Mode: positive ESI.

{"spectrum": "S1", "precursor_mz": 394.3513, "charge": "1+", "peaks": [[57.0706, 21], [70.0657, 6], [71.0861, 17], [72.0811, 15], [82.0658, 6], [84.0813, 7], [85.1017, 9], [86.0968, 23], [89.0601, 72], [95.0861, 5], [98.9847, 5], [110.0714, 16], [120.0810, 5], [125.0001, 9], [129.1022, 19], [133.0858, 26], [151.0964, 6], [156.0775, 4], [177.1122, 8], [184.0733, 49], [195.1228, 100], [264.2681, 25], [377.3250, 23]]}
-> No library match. No confident formula. Small ions: 110.0714 C5H8N3+, 89.0601 C4H9O2+, 86.0968 C5H12N+, 85.1017 C6H13+, 84.0813 C5H10N+, 82.0658 C5H8N+, 72.0811 C4H10N+, 71.0861 C5H11+, 70.0657 C4H8N+, 57.0706 C4H9+. tR 3.2 min.

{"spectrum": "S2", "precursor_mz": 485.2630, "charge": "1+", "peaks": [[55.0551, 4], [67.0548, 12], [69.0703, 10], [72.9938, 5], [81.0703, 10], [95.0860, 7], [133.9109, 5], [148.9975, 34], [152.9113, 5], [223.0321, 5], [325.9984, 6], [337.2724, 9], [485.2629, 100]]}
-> C23H43NaO7P+; most likely C23H43O7P as [M+Na]+. No structure assigned. Class: Glycerophospholipids. tR 5.5 min.
Peaks: 55.0551 C4H7+ | 67.0548 C5H7+ | 69.0703 C5H9+ | 81.0703 C6H9+ | 95.0860 C7H11+ | 148.9975 C2H7NaO4P+ | 337.2724 C19H38NaO3+ (loss of C4H5O4P) | 485.2629 C23H43NaO7P+ (precursor)
Candidates for C23H43O7P [M+Na]+, with the chance of each: CCCCCC=CCC=CCCCCCCCC(=O)OCC(O)COP(=O)(O)OCC: 0.27 | CCCCCC=CCC=CCCCCCCCC(=O)OCC(O)COP(=O)(OC)OC (in silico): 0.10 | CCCCCC=CCC=CCCCCCCCC(=O)OC(CO)COP(=O)(OC)OC (in silico): 0.05 | not listed: 0.58

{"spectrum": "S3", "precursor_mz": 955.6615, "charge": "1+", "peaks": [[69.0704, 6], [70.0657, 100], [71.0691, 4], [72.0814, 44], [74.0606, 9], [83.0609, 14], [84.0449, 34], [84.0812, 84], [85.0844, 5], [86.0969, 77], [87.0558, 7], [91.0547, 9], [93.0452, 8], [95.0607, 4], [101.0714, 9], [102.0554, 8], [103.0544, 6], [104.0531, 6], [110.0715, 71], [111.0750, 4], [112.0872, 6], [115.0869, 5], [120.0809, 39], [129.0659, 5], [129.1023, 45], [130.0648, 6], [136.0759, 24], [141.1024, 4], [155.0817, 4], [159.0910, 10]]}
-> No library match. No confident formula. Small ions: 130.0648 C9H8N+, 120.0809 C8H10N+, 115.0869 C5H11N2O+, 112.0872 C5H10N3+, 110.0715 C5H8N3+, 103.0544 C8H7+, 102.0554 C4H8NO2+, 101.0714 C4H9N2O+, 93.0452 C5H5N2+, 91.0547 C7H7+, 87.0558 C3H7N2O+, 86.0969 C5H12N+, 84.0812 C5H10N+, 84.0449 C4H6NO+, 83.0609 C4H7N2+, 74.0606 C3H8NO+, 72.0814 C4H10N+, 70.0657 C4H8N+, 69.0704 C5H9+. tR 5.8 min.

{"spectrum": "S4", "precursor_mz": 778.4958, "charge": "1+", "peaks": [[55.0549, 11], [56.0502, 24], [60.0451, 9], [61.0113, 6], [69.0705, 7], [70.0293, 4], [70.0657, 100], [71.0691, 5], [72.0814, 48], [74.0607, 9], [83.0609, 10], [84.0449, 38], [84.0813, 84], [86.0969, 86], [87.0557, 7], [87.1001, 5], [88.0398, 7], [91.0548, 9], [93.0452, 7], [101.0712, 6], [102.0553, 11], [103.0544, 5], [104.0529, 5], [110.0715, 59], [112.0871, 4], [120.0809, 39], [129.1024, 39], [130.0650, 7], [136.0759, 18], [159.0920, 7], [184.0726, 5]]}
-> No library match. No confident formula. Small ions: 159.0920 C10H11N2+, 130.0650 C9H8N+, 120.0809 C8H10N+, 110.0715 C5H8N3+, 102.0553 C4H8NO2+, 101.0712 C4H9N2O+, 93.0452 C5H5N2+, 91.0548 C7H7+, 88.0398 C3H6NO2+, 87.0557 C3H7N2O+, 86.0969 C5H12N+, 84.0813 C5H10N+, 84.0449 C4H6NO+, 83.0609 C4H7N2+, 74.0607 C3H8NO+, 72.0814 C4H10N+, 70.0657 C4H8N+, 69.0705 C5H9+, 60.0451 C2H6NO+, 56.0502 C3H6N+, 55.0549 C4H7+. tR 5.8 min.

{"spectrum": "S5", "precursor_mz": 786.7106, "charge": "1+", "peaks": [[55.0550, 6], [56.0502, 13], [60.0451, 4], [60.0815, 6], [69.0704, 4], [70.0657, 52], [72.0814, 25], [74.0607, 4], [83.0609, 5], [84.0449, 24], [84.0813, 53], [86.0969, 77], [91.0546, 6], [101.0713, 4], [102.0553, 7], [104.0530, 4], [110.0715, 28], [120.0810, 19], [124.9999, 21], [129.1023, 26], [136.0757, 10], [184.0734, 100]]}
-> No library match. No confident formula. Small ions: 120.0810 C8H10N+, 110.0715 C5H8N3+, 102.0553 C4H8NO2+, 91.0546 C7H7+, 86.0969 C5H12N+, 84.0813 C5H10N+, 84.0449 C4H6NO+, 83.0609 C4H7N2+, 72.0814 C4H10N+, 70.0657 C4H8N+, 60.0815 C3H10N+, 56.0502 C3H6N+, 55.0550 C4H7+. tR 5.9 min.

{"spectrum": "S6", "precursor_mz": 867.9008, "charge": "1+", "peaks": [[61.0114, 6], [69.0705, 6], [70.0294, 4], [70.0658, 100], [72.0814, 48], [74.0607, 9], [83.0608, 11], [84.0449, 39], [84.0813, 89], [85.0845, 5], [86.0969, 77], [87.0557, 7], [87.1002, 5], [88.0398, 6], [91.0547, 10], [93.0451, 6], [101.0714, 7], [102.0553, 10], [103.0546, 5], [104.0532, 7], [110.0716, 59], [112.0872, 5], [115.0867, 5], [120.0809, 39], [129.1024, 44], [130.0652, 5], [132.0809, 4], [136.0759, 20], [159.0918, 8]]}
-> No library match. No confident formula. Small ions: 159.0918 C10H11N2+, 120.0809 C8H10N+, 112.0872 C5H10N3+, 110.0716 C5H8N3+, 102.0553 C4H8NO2+, 101.0714 C4H9N2O+, 93.0451 C5H5N2+, 91.0547 C7H7+, 88.0398 C3H6NO2+, 87.0557 C3H7N2O+, 86.0969 C5H12N+, 84.0813 C5H10N+, 84.0449 C4H6NO+, 83.0608 C4H7N2+, 74.0607 C3H8NO+, 72.0814 C4H10N+, 70.0658 C4H8N+, 69.0705 C5H9+. tR 5.9 min.

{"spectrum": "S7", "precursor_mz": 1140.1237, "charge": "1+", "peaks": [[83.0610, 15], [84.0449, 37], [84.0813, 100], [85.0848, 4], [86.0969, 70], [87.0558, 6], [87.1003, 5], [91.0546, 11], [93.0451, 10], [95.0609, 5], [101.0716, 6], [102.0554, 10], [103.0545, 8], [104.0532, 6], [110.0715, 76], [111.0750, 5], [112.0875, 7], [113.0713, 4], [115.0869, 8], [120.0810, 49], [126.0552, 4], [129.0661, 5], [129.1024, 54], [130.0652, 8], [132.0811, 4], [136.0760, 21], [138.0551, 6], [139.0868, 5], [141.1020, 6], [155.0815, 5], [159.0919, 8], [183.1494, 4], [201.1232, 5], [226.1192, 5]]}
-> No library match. No confident formula. Small ions: 159.0919 C10H11N2+, 130.0652 C9H8N+, 120.0810 C8H10N+, 115.0869 C5H11N2O+, 110.0715 C5H8N3+, 103.0545 C8H7+, 102.0554 C4H8NO2+, 101.0716 C4H9N2O+, 95.0609 C5H7N2+, 93.0451 C5H5N2+, 91.0546 C7H7+, 87.0558 C3H7N2O+, 86.0969 C5H12N+, 84.0813 C5H10N+, 84.0449 C4H6NO+, 83.0610 C4H7N2+. tR 5.9 min.

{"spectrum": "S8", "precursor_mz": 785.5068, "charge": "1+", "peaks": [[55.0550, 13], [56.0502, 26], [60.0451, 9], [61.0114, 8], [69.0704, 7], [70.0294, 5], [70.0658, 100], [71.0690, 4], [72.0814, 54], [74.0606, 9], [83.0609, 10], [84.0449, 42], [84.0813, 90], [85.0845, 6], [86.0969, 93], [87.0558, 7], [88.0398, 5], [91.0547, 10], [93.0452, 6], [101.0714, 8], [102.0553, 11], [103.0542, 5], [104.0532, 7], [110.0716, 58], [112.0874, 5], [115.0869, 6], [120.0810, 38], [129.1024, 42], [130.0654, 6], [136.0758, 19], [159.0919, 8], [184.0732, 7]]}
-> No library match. No confident formula. Small ions: 159.0919 C10H11N2+, 130.0654 C9H8N+, 120.0810 C8H10N+, 115.0869 C5H11N2O+, 110.0716 C5H8N3+, 103.0542 C8H7+, 102.0553 C4H8NO2+, 101.0714 C4H9N2O+, 93.0452 C5H5N2+, 91.0547 C7H7+, 88.0398 C3H6NO2+, 87.0558 C3H7N2O+, 86.0969 C5H12N+, 84.0813 C5H10N+, 84.0449 C4H6NO+, 83.0609 C4H7N2+, 74.0606 C3H8NO+, 72.0814 C4H10N+, 70.0658 C4H8N+, 69.0704 C5H9+, 60.0451 C2H6NO+, 56.0502 C3H6N+, 55.0550 C4H7+. tR 5.9 min.

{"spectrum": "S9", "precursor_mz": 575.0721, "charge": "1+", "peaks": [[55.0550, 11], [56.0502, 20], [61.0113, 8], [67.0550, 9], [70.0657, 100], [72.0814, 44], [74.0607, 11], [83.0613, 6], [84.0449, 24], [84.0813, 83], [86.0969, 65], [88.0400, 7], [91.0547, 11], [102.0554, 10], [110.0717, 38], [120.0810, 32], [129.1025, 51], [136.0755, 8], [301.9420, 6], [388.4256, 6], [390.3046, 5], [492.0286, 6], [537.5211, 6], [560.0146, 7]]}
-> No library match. No confident formula. Small ions: 120.0810 C8H10N+, 102.0554 C4H8NO2+, 91.0547 C7H7+, 88.0400 C3H6NO2+, 86.0969 C5H12N+, 84.0813 C5H10N+, 84.0449 C4H6NO+, 83.0613 C4H7N2+, 74.0607 C3H8NO+, 72.0814 C4H10N+, 70.0657 C4H8N+, 67.0550 C5H7+, 56.0502 C3H6N+, 55.0550 C4H7+. tR 5.9 min.

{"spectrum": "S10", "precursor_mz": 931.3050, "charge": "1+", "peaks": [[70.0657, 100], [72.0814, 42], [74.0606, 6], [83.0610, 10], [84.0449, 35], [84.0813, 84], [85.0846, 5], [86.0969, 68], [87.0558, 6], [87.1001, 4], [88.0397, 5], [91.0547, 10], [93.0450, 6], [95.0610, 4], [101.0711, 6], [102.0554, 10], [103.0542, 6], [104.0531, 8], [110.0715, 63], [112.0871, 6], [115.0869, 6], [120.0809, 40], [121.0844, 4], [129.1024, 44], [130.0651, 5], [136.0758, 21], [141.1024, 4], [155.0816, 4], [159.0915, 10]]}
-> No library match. No confident formula. Small ions: 159.0915 C10H11N2+, 130.0651 C9H8N+, 120.0809 C8H10N+, 115.0869 C5H11N2O+, 112.0871 C5H10N3+, 110.0715 C5H8N3+, 103.0542 C8H7+, 102.0554 C4H8NO2+, 101.0711 C4H9N2O+, 93.0450 C5H5N2+, 91.0547 C7H7+, 87.0558 C3H7N2O+, 86.0969 C5H12N+, 84.0813 C5H10N+, 84.0449 C4H6NO+, 83.0610 C4H7N2+, 74.0606 C3H8NO+, 72.0814 C4H10N+, 70.0657 C4H8N+. tR 6.0 min.

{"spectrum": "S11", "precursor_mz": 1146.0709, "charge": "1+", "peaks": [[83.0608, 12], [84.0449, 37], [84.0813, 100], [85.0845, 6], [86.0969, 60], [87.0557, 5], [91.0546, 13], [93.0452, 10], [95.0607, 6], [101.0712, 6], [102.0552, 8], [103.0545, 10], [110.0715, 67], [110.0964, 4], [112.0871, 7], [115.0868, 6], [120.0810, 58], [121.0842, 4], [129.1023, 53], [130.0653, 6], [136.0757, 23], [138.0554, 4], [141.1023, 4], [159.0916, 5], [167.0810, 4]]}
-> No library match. No confident formula. Small ions: 159.0916 C10H11N2+, 130.0653 C9H8N+, 120.0810 C8H10N+, 115.0868 C5H11N2O+, 112.0871 C5H10N3+, 110.0715 C5H8N3+, 103.0545 C8H7+, 102.0552 C4H8NO2+, 101.0712 C4H9N2O+, 95.0607 C5H7N2+, 93.0452 C5H5N2+, 91.0546 C7H7+, 86.0969 C5H12N+, 84.0813 C5H10N+, 84.0449 C4H6NO+, 83.0608 C4H7N2+. tR 6.0 min.

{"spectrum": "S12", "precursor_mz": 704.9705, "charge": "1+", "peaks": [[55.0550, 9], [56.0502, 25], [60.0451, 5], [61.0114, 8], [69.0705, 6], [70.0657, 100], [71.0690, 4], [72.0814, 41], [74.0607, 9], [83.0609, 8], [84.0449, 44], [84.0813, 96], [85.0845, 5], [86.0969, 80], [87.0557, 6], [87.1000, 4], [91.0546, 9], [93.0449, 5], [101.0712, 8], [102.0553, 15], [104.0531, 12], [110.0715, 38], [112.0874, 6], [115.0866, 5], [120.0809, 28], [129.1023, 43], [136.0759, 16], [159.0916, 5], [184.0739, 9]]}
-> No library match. No confident formula. Small ions: 120.0809 C8H10N+, 110.0715 C5H8N3+, 102.0553 C4H8NO2+, 101.0712 C4H9N2O+, 91.0546 C7H7+, 87.0557 C3H7N2O+, 86.0969 C5H12N+, 84.0813 C5H10N+, 84.0449 C4H6NO+, 83.0609 C4H7N2+, 74.0607 C3H8NO+, 72.0814 C4H10N+, 70.0657 C4H8N+, 69.0705 C5H9+, 60.0451 C2H6NO+, 56.0502 C3H6N+, 55.0550 C4H7+. tR 6.0 min.

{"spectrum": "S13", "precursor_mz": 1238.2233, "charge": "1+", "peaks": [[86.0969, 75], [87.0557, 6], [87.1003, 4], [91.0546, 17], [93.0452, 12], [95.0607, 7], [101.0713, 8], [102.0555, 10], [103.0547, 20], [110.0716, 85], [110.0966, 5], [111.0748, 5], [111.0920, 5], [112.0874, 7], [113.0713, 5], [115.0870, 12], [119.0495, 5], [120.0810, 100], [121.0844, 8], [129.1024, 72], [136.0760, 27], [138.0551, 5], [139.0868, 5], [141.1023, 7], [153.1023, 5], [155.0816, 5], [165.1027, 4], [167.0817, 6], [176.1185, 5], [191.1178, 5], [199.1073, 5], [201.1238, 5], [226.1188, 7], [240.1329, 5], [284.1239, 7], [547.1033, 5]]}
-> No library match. No confident formula. Small ions: 120.0810 C8H10N+, 115.0870 C5H11N2O+, 110.0966 C7H12N+, 110.0716 C5H8N3+, 103.0547 C8H7+, 102.0555 C4H8NO2+, 101.0713 C4H9N2O+, 95.0607 C5H7N2+, 93.0452 C5H5N2+, 91.0546 C7H7+, 87.0557 C3H7N2O+, 86.0969 C5H12N+. tR 6.0 min.

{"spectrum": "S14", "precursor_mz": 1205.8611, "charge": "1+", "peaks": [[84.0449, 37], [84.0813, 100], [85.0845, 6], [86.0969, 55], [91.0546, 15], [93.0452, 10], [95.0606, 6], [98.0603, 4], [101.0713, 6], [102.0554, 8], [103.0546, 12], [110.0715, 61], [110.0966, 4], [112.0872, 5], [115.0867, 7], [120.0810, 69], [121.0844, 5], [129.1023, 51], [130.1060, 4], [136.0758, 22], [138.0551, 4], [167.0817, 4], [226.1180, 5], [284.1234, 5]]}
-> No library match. No confident formula. Small ions: 120.0810 C8H10N+, 115.0867 C5H11N2O+, 112.0872 C5H10N3+, 110.0715 C5H8N3+, 103.0546 C8H7+, 102.0554 C4H8NO2+, 101.0713 C4H9N2O+, 95.0606 C5H7N2+, 93.0452 C5H5N2+, 91.0546 C7H7+, 86.0969 C5H12N+, 84.0813 C5H10N+, 84.0449 C4H6NO+. tR 6.0 min.

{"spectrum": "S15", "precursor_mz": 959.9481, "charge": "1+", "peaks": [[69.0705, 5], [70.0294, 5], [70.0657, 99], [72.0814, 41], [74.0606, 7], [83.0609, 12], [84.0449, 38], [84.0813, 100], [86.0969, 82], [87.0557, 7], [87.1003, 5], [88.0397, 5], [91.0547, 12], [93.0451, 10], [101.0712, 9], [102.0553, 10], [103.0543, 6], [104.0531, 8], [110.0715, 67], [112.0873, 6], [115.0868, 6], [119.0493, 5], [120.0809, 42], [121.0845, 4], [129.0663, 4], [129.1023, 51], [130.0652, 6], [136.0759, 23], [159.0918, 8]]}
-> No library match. No confident formula. Small ions: 159.0918 C10H11N2+, 130.0652 C9H8N+, 120.0809 C8H10N+, 115.0868 C5H11N2O+, 110.0715 C5H8N3+, 103.0543 C8H7+, 102.0553 C4H8NO2+, 101.0712 C4H9N2O+, 93.0451 C5H5N2+, 91.0547 C7H7+, 87.0557 C3H7N2O+, 86.0969 C5H12N+, 84.0813 C5H10N+, 84.0449 C4H6NO+, 83.0609 C4H7N2+, 74.0606 C3H8NO+, 72.0814 C4H10N+, 70.0657 C4H8N+, 69.0705 C5H9+. tR 6.0 min.

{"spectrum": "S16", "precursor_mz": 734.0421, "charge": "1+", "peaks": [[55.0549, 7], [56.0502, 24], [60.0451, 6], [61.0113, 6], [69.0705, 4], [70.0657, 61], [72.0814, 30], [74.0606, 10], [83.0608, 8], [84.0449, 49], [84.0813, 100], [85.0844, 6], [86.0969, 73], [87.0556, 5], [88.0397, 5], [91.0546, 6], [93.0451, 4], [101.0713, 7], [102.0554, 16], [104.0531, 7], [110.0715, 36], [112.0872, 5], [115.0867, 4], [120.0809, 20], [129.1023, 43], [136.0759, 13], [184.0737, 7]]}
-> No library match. No confident formula. Small ions: 120.0809 C8H10N+, 110.0715 C5H8N3+, 102.0554 C4H8NO2+, 101.0713 C4H9N2O+, 91.0546 C7H7+, 88.0397 C3H6NO2+, 87.0556 C3H7N2O+, 86.0969 C5H12N+, 84.0813 C5H10N+, 84.0449 C4H6NO+, 83.0608 C4H7N2+, 74.0606 C3H8NO+, 72.0814 C4H10N+, 70.0657 C4H8N+, 60.0451 C2H6NO+, 56.0502 C3H6N+, 55.0549 C4H7+. tR 6.0 min.

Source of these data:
Organism or sample type: Golden Syrian hamster
Mass spectrometer: Q Exactive Plus
Study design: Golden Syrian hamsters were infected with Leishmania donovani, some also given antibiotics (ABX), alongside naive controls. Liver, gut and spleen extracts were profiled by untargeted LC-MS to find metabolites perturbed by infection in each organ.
This injection: method: C8 column, positive mode, Q Exactive Plus; treatment: no antibiotics; material: gut; health: infected with Leishmania donovani
Project: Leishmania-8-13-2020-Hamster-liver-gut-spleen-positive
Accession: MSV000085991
